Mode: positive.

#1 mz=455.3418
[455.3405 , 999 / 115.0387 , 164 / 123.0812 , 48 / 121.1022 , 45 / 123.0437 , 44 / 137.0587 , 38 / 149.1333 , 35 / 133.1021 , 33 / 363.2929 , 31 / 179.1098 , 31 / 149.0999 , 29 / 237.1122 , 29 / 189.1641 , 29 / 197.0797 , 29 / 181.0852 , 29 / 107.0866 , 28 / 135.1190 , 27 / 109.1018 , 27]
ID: Fragments with one fitting formula: 149.1333 C11H17+, 133.1021 C10H13+, 121.1022 C9H13+, 109.1018 C8H13+, 107.0866 C8H11+. Elutes at 7.3 min.

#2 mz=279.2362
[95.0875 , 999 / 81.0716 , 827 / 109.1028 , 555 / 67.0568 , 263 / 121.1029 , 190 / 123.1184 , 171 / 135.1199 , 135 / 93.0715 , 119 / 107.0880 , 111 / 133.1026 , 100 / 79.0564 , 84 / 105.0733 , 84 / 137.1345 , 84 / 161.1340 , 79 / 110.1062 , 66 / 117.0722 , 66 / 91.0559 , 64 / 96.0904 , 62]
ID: Unknown. Elutes at 7.7 min.

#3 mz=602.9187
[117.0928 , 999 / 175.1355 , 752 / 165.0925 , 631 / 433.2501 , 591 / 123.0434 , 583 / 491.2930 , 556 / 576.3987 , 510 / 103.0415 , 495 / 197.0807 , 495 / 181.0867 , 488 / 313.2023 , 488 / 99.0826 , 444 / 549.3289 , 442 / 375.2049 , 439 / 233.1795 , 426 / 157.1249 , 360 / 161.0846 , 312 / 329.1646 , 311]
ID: No annotation. Elutes at 7.7 min.

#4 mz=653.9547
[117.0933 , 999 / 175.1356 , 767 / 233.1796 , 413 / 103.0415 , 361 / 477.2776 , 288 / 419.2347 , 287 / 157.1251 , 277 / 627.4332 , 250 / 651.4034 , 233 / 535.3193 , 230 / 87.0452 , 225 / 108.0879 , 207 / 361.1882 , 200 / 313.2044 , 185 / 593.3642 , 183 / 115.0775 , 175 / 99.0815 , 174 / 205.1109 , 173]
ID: Fragments with one fitting formula: 99.0815 C6H11O+, 87.0452 C4H7O2+. Elutes at 7.8 min.

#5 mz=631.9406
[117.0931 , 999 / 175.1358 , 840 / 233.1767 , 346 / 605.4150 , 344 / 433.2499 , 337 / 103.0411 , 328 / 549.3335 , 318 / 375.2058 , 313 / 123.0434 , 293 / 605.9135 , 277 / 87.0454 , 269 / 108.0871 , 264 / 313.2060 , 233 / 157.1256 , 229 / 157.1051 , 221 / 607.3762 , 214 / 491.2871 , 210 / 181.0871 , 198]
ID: Fragments with one fitting formula: 87.0454 C4H7O2+. Elutes at 7.9 min.

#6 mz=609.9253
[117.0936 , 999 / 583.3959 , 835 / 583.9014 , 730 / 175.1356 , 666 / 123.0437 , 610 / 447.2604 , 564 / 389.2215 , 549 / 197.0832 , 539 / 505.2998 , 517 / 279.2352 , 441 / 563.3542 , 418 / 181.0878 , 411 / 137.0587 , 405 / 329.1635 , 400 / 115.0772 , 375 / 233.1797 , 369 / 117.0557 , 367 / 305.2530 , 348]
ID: Fragments with one fitting formula: 117.0557 C5H9O3+. Elutes at 8.0 min.

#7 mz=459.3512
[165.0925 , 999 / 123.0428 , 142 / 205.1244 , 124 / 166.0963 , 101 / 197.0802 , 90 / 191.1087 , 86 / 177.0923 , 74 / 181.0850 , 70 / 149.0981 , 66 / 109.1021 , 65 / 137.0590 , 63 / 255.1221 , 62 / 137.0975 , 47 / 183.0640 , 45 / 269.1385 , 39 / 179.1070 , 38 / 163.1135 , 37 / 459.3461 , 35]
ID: Best ion formula, uncertain: C29H47O4+. This scan alone may not settle the call. Elutes at 8.0 min.
Annotated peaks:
- 109.1021 = C8H13+
- 137.0975 = C9H13O+
- 165.0925 = C10H13O2+
- 177.0923 = C11H13O2+
- 191.1087 = C12H15O2+
- 205.1244 = C13H17O2+
- 459.3461 = C29H47O4+ precursor

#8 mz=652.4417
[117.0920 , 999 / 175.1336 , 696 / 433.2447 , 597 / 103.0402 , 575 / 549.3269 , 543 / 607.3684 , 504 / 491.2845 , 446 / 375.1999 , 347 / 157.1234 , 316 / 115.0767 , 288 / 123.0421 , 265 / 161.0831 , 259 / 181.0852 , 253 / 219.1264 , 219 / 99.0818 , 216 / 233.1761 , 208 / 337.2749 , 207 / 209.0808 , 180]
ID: Fragments with one fitting formula: 117.0920 C6H13O2+, 115.0767 C6H11O2+, 103.0402 C4H7O3+, 99.0818 C6H11O+. Tentative formulas, best first: C34H63NNaO9+ (score 0.13, explains 96%). Elutes at 8.1 min.

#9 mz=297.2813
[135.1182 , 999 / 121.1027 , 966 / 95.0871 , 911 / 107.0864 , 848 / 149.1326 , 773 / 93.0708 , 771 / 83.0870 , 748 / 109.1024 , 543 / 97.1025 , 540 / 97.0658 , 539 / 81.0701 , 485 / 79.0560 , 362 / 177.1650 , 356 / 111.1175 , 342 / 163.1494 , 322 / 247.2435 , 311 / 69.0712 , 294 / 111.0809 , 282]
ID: Ion C19H37O2+, likely [M+H]+ of C19H36O2; structure open. Likely class: Fatty Acyls. Elutes at 8.1 min.
Annotated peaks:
- 69.0712 = C5H9+
- 81.0701 = C6H9+
- 83.0870 = C6H11+
- 93.0708 = C7H9+
- 95.0871 = C7H11+
- 97.0658 = C6H9O+
- 97.1025 = C7H13+
- 107.0864 = C8H11+
- 109.1024 = C8H13+
- 111.0809 = C7H11O+
- 111.1175 = C8H15+
- 121.1027 = C9H13+
- 135.1182 = C10H15+
- 149.1326 = C11H17+
- 163.1494 = C12H19+
- 247.2435 = C18H31+

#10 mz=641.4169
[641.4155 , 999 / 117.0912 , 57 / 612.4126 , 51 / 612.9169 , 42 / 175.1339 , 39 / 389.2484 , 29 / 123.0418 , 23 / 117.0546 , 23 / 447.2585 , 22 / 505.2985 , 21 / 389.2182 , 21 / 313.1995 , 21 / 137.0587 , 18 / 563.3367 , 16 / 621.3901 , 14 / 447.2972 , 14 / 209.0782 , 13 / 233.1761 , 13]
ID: Fragments with one fitting formula: 117.0546 C5H9O3+. Elutes at 8.1 min.

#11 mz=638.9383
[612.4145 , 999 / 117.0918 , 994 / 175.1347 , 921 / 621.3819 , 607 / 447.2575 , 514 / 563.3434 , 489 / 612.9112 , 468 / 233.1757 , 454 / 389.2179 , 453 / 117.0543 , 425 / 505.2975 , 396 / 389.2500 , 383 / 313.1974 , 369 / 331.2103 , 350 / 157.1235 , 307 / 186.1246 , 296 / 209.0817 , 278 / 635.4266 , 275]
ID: Fragments with one fitting formula: 157.1235 C9H17O2+, 117.0543 C5H9O3+. Elutes at 8.1 min.

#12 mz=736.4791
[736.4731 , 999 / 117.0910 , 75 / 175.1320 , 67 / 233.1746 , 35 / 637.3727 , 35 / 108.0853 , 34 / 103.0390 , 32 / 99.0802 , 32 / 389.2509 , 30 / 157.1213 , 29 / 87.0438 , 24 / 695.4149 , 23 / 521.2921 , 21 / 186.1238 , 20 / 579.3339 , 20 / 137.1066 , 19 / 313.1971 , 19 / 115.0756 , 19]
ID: Fragments with one fitting formula: 103.0390 C4H7O3+, 87.0438 C4H7O2+. Elutes at 8.2 min.

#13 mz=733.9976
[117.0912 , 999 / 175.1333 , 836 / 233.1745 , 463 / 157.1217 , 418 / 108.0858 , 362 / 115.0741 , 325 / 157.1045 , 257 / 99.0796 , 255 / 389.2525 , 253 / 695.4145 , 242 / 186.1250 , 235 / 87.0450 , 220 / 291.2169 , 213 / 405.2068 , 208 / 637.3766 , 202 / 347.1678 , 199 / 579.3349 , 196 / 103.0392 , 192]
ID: Fragments with one fitting formula: 103.0392 C4H7O3+, 87.0450 C4H7O2+. Elutes at 8.2 min.

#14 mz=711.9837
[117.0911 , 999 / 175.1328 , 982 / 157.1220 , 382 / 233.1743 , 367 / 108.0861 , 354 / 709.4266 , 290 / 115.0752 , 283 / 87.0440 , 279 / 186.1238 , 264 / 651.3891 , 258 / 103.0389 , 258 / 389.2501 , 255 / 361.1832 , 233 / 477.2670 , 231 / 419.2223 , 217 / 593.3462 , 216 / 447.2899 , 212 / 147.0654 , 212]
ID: Fragments with one fitting formula: 103.0389 C4H7O3+, 87.0440 C4H7O2+. Elutes at 8.2 min.

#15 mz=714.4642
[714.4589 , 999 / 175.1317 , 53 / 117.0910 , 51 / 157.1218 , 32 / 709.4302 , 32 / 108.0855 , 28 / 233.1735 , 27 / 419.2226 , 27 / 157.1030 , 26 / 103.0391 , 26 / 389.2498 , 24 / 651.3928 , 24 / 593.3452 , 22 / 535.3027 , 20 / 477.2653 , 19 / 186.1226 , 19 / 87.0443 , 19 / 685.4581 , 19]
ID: Fragments with one fitting formula: 157.1030 C12H13+, 103.0391 C4H7O3+, 87.0443 C4H7O2+. Elutes at 8.2 min.

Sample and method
Species: Mus musculus
MS platform: maXis
Study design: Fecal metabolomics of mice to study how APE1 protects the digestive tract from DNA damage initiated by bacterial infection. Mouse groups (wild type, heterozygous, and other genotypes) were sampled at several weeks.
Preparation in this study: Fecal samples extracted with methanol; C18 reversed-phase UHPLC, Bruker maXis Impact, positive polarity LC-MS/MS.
Material: feces
Extract: methanol
Method: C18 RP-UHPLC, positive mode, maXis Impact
Study: SEED Mouse Fecal
Tags: mouse, fecal, SEED
